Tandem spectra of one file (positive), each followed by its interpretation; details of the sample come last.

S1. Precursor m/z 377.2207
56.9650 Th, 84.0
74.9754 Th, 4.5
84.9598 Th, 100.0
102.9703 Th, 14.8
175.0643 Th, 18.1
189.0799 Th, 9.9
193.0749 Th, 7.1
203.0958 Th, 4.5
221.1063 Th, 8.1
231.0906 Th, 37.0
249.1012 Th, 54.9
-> Reads as calcium adduct ion (CaC17H37O6+). Confidence 0.73. RT = 6.6 min CE 60.

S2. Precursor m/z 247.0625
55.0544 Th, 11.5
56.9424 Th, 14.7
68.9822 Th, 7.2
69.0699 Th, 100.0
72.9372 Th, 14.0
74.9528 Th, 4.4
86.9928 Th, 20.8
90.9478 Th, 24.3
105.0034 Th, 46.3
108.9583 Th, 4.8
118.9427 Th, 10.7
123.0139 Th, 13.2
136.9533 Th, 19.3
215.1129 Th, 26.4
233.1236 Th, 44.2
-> By mass alone: 69.0699 C5H9+, 55.0544 C4H7+. RT = 6.6 min CE 60.

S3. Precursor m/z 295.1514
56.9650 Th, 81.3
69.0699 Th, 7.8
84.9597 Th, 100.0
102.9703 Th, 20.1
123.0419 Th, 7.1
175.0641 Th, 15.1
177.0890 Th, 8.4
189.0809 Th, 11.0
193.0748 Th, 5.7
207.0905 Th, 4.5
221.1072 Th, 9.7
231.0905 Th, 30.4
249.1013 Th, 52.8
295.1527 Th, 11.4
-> Best ion formula, uncertain: C14H24NaO5+. This ion alone may not settle the call. Much of the strong signal is not assigned to this ion. RT = 6.6 min CE 60.

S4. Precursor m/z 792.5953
69.0699 Th, 25.0 C5H9+
79.0542 Th, 16.4 C6H7+
96.0808 Th, 39.6 C6H10N+
113.1073 Th, 13.4 C6H13N2+
114.0914 Th, 100.0 C6H12NO+
209.1649 Th, 17.6 C12H21N2O+
228.1594 Th, 5.7 C12H22NO3+
322.2491 Th, 9.4 C18H32N3O2+
435.3330 Th, 7.1
548.4171 Th, 5.1 C30H54N5O4+
661.5013 Th, 6.1 C36H65N6O5+
774.5854 Th, 15.0 C42H76N7O6+ (loss of H2O)
792.5961 Th, 20.8 C42H78N7O7+ precursor
-> Best ion formula, uncertain: C42H78N7O7+. Confidence 0.54. RT = 6.6 min CE 60.
Candidates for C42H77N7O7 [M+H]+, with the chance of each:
- O=C1CCCCCNC(=O)CCCCCNC(=O)CCCCCNC(=O)CCCCCNC(=O)CCCCCNC(=O)CCCCCNC(=O)CCCCCN1 38%
- something else 62%

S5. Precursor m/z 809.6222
69.0699 Th, 22.6 C5H9+
79.0543 Th, 15.1 C6H7+
96.0808 Th, 37.8 C6H10N+
113.1074 Th, 14.6 C6H13N2+
114.0915 Th, 100.0 C6H12NO+
209.1651 Th, 20.0 C12H21N2O+
227.1753 Th, 4.1 C12H23N2O2+
228.1599 Th, 6.1 C12H22NO3+
322.2489 Th, 8.5 C18H32N3O2+
435.3340 Th, 8.3 C24H43N4O3+
548.4156 Th, 6.8
661.5020 Th, 9.1 C36H65N6O5+
679.5143 Th, 5.0
774.5862 Th, 32.6 C42H76N7O6+ (loss of H2O + NH3)
792.5967 Th, 43.0 C42H78N7O7+ (loss of NH3)
-> Best ion formula, uncertain: C42H81N8O7+. Confidence 0.52. RT = 6.7 min CE 60.
Candidates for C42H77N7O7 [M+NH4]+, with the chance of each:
- O=C1CCCCCNC(=O)CCCCCNC(=O)CCCCCNC(=O)CCCCCNC(=O)CCCCCNC(=O)CCCCCNC(=O)CCCCCN1 23%
- something else 77%

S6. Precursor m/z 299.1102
55.0544 Th, 3.6 C4H7+
56.9649 Th, 7.0
57.0700 Th, 4.0 C4H9+
67.0542 Th, 10.9 C5H7+
69.0699 Th, 5.7 C5H9+
78.0940 Th, 2.8
79.0542 Th, 4.7 C6H7+
81.0700 Th, 9.8 C6H9+
83.0856 Th, 4.5 C6H11+
91.0544 Th, 7.1 C7H7+
93.0700 Th, 4.2 C7H9+
95.0494 Th, 3.3 C6H7O+
95.0858 Th, 5.0 C7H11+
98.9754 Th, 5.3
107.0855 Th, 7.9 C8H11+
109.0648 Th, 4.5 C7H9O+
109.1012 Th, 8.5 C8H13+
119.0862 Th, 3.5 C9H11+
123.0806 Th, 7.2 C8H11O+
137.0964 Th, 8.0 C9H13O+
165.9793 Th, 3.2
166.0595 Th, 3.4
211.0582 Th, 12.3 C8H12NaO5+ (loss of C4H8O2)
216.9719 Th, 3.3
225.0746 Th, 8.6
271.0804 Th, 4.7
299.1111 Th, 100.0 C12H20NaO7+ precursor
-> [M+Na]+ of C12H20O7; a weak lead is Triethyl citrate, CCOC(=O)CC(O)(CC(=O)OCC)C(=O)OCC or something close to it. This scan alone may not settle the call. Confidence 0.53. RT = 6.7 min CE 60.
Candidates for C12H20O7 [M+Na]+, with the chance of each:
- Triethyl citrate, CCOC(=O)CC(O)(CC(=O)OCC)C(=O)OCC 27%
- something else 73%

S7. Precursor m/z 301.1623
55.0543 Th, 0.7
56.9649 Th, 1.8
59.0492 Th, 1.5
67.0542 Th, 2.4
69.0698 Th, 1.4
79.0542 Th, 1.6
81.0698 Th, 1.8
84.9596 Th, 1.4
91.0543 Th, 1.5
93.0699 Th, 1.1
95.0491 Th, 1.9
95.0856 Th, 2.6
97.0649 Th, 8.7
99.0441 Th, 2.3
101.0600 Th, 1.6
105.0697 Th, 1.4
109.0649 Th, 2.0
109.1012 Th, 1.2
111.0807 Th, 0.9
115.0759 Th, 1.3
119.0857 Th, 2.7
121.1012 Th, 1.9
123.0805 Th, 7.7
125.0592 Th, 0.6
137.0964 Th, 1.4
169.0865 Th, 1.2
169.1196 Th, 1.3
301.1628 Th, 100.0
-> Mass differences fit C5H8O4 to 169.1196. By mass alone: 137.0964 C9H13O+, 123.0805 C8H11O+, 121.1012 C9H13+, 119.0857 C9H11+, 115.0759 C6H11O2+, 111.0807 C7H11O+, 109.1012 C8H13+, 109.0649 C7H9O+, 105.0697 C8H9+, 101.0600 C5H9O2+, 99.0441 C5H7O2+, 97.0649 C6H9O+, 95.0856 C7H11+, 95.0491 C6H7O+, 93.0699 C7H9+, 91.0543 C7H7+, 81.0698 C6H9+, 79.0542 C6H7+, 69.0698 C5H9+, 67.0542 C5H7+, 59.0492 C3H7O+, 55.0543 C4H7+. Commonly read as 91.0543 (benzyl or tropylium), though other structures fit. Ranked ion formulas (unconfirmed): C19H25OS+ (score 0.11, explains 78%). RT = 6.7 min CE 60.

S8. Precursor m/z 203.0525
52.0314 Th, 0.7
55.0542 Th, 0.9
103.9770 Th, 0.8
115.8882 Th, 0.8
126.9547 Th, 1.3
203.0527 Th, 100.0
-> Ion formula C6H12NaO6+; adduct and structure open. This scan alone may not settle the call. RT = 6.7 min CE 60.

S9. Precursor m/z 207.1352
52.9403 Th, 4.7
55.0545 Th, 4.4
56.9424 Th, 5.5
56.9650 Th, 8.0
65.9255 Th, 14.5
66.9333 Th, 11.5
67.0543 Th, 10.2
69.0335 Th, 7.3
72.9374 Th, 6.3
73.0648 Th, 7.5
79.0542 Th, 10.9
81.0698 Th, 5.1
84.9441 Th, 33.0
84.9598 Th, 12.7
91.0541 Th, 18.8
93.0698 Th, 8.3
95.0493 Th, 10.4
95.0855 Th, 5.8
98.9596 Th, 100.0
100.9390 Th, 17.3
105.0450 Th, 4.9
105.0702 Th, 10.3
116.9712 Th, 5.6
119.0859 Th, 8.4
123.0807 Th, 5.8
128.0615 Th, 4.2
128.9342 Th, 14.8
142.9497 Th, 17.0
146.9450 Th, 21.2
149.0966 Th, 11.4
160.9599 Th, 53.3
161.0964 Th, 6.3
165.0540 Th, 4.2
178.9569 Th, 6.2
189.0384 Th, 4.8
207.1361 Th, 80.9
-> Best ion formula, uncertain: C11H20NaO2+. Much of the strong signal is not assigned to this ion. RT = 6.7 min CE 60.

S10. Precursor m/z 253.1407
55.0544 Th, 20.6 C4H7+
57.0700 Th, 12.1 C4H9+
59.0491 Th, 13.4 C3H7O+
67.0543 Th, 38.7 C5H7+
69.0335 Th, 26.3 C4H5O+
69.0699 Th, 25.7 C5H9+
79.0543 Th, 41.5 C6H7+
81.0698 Th, 47.0 C6H9+
83.0492 Th, 15.9 C5H7O+
90.9767 Th, 10.4
91.0544 Th, 28.9 C7H7+
93.0699 Th, 26.0 C7H9+
95.0492 Th, 15.7 C6H7O+
95.0857 Th, 42.0 C7H11+
105.0702 Th, 27.6 C8H9+
107.0855 Th, 16.2 C8H11+
109.0652 Th, 13.6 C7H9O+
109.1013 Th, 18.4 C8H13+
113.0600 Th, 19.9 C6H9O2+
119.0859 Th, 27.1 C9H11+
121.1016 Th, 21.9 C9H13+
123.0421 Th, 17.0 C5H8NaO2+
123.0800 Th, 22.9 C8H11O+
123.1167 Th, 11.3 C9H15+
131.0859 Th, 19.4 C10H11+
133.1012 Th, 15.1 C10H13+
137.0952 Th, 10.3
147.0231 Th, 10.2
147.1163 Th, 10.2 C11H15+
151.1118 Th, 12.6 C10H15O+
175.0607 Th, 10.3
175.1131 Th, 12.7
193.1210 Th, 26.7 C10H18NaO2+ (loss of C2H4O2)
195.1012 Th, 19.4
201.2548 Th, 10.4
253.1421 Th, 100.0 C12H22NaO4+ precursor
-> C12H22NaO4+; most likely C12H22O4 as [M+Na]+. No structure assigned. This scan alone may not settle the call. Confidence 0.88. RT = 6.7 min CE 60.

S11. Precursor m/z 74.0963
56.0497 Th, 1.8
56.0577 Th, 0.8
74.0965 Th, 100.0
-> Ion formula C4H12N+; adduct and structure open. This scan alone may not settle the call. RT = 6.7 min CE 60.

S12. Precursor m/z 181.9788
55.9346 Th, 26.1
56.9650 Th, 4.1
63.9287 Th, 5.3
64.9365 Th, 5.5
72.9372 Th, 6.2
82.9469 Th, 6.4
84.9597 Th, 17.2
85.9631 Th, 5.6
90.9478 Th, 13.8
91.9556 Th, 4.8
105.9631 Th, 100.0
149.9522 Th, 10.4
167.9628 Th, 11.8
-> Likely inorganic or metal-containing ion. Confidence 0.80. RT = 6.7 min CE 60.

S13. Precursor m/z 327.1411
56.9649 Th, 9.5
57.0700 Th, 12.2 C4H9+
59.0493 Th, 18.7 C3H7O+
67.0542 Th, 17.0 C5H7+
79.0544 Th, 19.5 C6H7+
81.0700 Th, 14.9 C6H9+
83.0104 Th, 13.5 C2H4NaO2+
84.9599 Th, 17.8
93.0699 Th, 11.9 C7H9+
95.0493 Th, 14.3 C6H7O+
97.0646 Th, 12.4 C6H9O+
98.9846 Th, 8.9
99.0442 Th, 11.5 C5H7O2+
105.0700 Th, 11.5 C8H9+
121.0625 Th, 100.0 C6H10NaO+
123.0417 Th, 84.7 C5H8NaO2+
123.0806 Th, 14.1 C8H11O+
129.0543 Th, 10.2 C6H9O3+
137.0575 Th, 89.5 C6H10NaO2+
139.0744 Th, 12.8
164.0815 Th, 31.2
179.0682 Th, 15.1 C8H12NaO3+
197.0786 Th, 66.6 C8H14NaO4+
298.8735 Th, 13.5
-> C14H24NaO7+; most likely C14H24O7 as [M+Na]+. No structure assigned. Confidence 0.73. RT = 6.7 min CE 60.

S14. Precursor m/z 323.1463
51.9400 Th, 10.3
56.9651 Th, 10.8
57.0337 Th, 13.1 C3H5O+
59.0492 Th, 24.0 C3H7O+
61.9465 Th, 10.8
67.0543 Th, 17.0 C5H7+
79.0545 Th, 14.7 C6H7+
81.0696 Th, 16.2 C6H9+
95.0496 Th, 20.0 C6H7O+
95.0856 Th, 22.4 C7H11+
97.0650 Th, 14.1 C6H9O+
105.0699 Th, 12.0 C8H9+
109.0652 Th, 14.9 C7H9O+
111.0055 Th, 15.6 C3H4NaO3+
123.0808 Th, 39.0 C8H11O+
131.0857 Th, 13.0 C10H11+
137.0966 Th, 26.2 C9H13O+
175.1098 Th, 71.7 C10H16NaO+
203.1045 Th, 16.7 C11H16NaO2+
217.1198 Th, 100.0 C12H18NaO2+
263.1264 Th, 32.1 C13H20NaO4+ (loss of C2H4O2)
299.2539 Th, 13.4
323.1463 Th, 81.8 C15H24NaO6+ precursor
-> C15H24NaO6+; most likely C15H24O6 as [M+Na]+. No structure assigned. Confidence 0.79. RT = 6.7 min CE 60.

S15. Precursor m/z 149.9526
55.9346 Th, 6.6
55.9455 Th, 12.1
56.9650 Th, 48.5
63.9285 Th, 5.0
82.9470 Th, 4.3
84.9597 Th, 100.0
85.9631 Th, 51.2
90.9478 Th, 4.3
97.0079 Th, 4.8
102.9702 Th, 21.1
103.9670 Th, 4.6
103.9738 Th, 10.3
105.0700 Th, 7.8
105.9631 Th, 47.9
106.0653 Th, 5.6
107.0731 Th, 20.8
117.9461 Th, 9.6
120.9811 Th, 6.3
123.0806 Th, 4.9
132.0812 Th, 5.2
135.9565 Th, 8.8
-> Likely inorganic or metal-containing ion. Confidence 0.80. RT = 6.8 min CE 60.

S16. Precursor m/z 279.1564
56.9650 Th, 19.9
65.0385 Th, 7.0 C5H5+
67.0541 Th, 3.4 C5H7+
69.0335 Th, 3.2 C4H5O+
69.0697 Th, 6.5 C5H9+
79.0540 Th, 4.3 C6H7+
80.9483 Th, 3.5
84.9597 Th, 18.5
91.0539 Th, 3.6 C7H7+
98.9756 Th, 8.7
105.0700 Th, 4.0 C8H9+
121.0284 Th, 3.8 C7H5O2+
121.1014 Th, 4.0 C9H13+
123.0416 Th, 16.7 C5H8NaO2+
123.0804 Th, 17.0 C8H11O+
128.9860 Th, 4.8
135.0808 Th, 3.3 C9H11O+
140.9866 Th, 3.5
149.0235 Th, 35.0
158.9966 Th, 7.4
161.0126 Th, 4.9
163.0731 Th, 9.5 C8H12NaO2+
170.9965 Th, 4.3
173.0111 Th, 3.8
176.9395 Th, 3.4
177.0073 Th, 10.4
179.1045 Th, 9.8 C9H16NaO2+
189.0084 Th, 4.0
203.1042 Th, 16.9 C11H16NaO2+ (loss of C3H8O2)
219.1011 Th, 3.2
221.1145 Th, 32.5 C11H18NaO3+ (loss of C3H6O)
232.9284 Th, 4.2
242.7949 Th, 3.4
250.9354 Th, 4.1
261.1465 Th, 20.3 C14H22NaO3+ (loss of H2O)
279.1570 Th, 100.0 C14H24NaO4+ precursor
-> C14H24NaO4+; most likely C14H24O4 as [M+Na]+. No structure assigned. Confidence 0.92. RT = 6.8 min CE 60.

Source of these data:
Acquired on: Thermo Q Exactive Orbitrap
Study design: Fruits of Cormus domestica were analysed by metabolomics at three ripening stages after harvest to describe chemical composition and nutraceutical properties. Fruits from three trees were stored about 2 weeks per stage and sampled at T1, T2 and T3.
Method: positive mode, data-dependent top5 MS2
Run type: pooled QC
This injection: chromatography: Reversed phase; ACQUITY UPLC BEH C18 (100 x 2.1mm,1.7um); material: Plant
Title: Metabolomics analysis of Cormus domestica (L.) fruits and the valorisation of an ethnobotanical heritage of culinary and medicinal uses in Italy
